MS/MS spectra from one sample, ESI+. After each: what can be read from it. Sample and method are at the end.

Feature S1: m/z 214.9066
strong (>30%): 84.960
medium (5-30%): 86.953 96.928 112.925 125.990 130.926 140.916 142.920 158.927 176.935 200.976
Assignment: Likely inorganic or metal-containing ion. (p = 0.80). Retention time: 0.7 min.

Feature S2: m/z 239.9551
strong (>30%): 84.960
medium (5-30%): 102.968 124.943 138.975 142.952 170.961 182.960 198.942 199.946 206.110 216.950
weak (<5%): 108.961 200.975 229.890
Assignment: Likely inorganic or metal-containing ion. (p = 0.80). Retention time: 0.7 min.

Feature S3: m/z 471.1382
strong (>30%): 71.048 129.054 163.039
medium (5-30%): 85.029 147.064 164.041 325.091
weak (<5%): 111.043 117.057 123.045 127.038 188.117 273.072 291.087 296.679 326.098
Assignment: Likely metal adduct ion. (p = 0.58). Retention time: 4.8 min.

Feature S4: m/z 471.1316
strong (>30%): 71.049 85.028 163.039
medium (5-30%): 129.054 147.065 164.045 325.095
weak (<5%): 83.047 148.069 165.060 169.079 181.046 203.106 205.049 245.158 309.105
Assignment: Likely metal adduct ion. (p = 0.58). Retention time: 4.8 min.

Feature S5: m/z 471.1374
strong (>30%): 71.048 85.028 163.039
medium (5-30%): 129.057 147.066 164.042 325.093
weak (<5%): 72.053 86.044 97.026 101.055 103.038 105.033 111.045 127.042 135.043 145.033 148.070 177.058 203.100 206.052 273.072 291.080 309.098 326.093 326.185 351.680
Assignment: Likely metal adduct ion. (p = 0.58). Retention time: 6.0 min.

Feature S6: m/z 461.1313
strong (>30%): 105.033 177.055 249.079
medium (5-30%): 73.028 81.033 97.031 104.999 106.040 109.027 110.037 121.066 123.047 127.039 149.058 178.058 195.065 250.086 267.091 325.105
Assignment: Likely formula C19H24O13 ([M+H]+, ion C19H25O13+). (p = 0.72). Retention time: 6.4 min.
Fragment ions: 195.065 C10H11O4+; 177.055 C10H9O3+; 149.058 C9H9O2+; 127.039 C6H7O3+; 121.066 C8H9O+; 109.027 C6H5O2+; 105.033 C7H5O+; 81.033 C5H5O+; 73.028 C3H5O2+

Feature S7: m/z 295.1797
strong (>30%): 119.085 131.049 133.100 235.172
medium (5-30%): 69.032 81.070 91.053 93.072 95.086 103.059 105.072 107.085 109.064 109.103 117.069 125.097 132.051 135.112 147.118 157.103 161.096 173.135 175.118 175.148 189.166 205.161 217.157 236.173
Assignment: Ion formula probably C19H23N2O+. (p = 0.51). Retention time: 7.4 min.
Fragment ions: 217.157 C15H21O+ (C4H2N2 lost); 175.148 C13H19+ (C6H4N2O lost); 161.096 C11H13O+ (C8H10N2 lost); 147.118 C11H15+ (C8H8N2O lost); 133.100 C10H13+ (C9H10N2O lost); 131.049 C9H7O+ (C10H16N2 lost); 125.097 C8H13O+ (C11H10N2 lost); 119.085 C9H11+ (C10H12N2O lost); 117.069 C9H9+ (C10H14N2O lost); 109.064 C7H9O+ (C12H14N2 lost); 107.085 C8H11+ (C11H12N2O lost); 95.086 C7H11+; 93.072 C7H9+; 91.053 C7H7+; 81.070 C6H9+; 69.032 C4H5O+

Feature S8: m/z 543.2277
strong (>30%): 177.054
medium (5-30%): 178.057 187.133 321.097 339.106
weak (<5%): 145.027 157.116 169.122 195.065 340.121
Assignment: Ion formula probably C28H35N2O9+. (p = 0.57). Retention time: 7.7 min.
Fragment ions: 339.106 C16H19O8+; 321.097 C16H17O7+; 195.065 C10H11O4+; 187.133 C10H19O3+; 177.054 C10H9O3+

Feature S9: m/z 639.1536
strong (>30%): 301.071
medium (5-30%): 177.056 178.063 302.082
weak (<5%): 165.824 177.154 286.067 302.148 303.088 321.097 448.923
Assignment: Ion formula probably C28H31O17+. (p = 0.83). Retention time: 8.5 min.
Fragment ions: 301.071 C16H13O6+; 177.056 C10H9O3+

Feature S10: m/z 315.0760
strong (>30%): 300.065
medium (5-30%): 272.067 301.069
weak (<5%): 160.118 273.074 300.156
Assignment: Likely metal adduct ion. (p = 0.62). Retention time: 12.2 min.

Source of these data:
Organism: Eremophila dempsteri
Mass spectrometer: micrOTOF-Q II
Run details: phylogenetic clade: h; setting: eremean; material: leaf extract
Project: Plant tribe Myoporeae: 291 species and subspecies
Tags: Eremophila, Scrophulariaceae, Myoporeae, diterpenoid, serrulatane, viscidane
